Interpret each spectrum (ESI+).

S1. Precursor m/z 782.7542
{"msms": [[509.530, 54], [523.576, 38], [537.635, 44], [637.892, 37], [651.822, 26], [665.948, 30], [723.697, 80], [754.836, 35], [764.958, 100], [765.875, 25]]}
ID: Tentative composition C49H100NO5+. RT 72.0 min.

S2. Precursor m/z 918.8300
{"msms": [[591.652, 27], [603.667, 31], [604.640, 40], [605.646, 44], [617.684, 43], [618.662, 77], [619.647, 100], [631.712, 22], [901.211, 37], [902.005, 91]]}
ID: Tentative composition C58H110NO6+. The selected precursor is its M+2 isotope peak. RT 72.0 min.

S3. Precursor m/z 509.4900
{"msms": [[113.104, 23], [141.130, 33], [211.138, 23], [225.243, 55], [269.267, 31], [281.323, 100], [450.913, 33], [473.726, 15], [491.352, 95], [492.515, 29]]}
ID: Tentative composition C33H65O3+. A better scan would help confirm this. RT 72.0 min.

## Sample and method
Organism or sample type: Homo sapiens
MS platform: LTQ Orbitrap Velos
Preparation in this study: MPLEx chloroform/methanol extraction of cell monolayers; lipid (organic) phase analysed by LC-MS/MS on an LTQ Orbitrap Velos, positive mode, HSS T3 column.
Run details: treatment: mock infection; method: lipidomics LC-MS/MS positive mode, HSS T3 column, LTQ Orbitrap Velos; material: primary human airway epithelial cells; time: 36 h
Study: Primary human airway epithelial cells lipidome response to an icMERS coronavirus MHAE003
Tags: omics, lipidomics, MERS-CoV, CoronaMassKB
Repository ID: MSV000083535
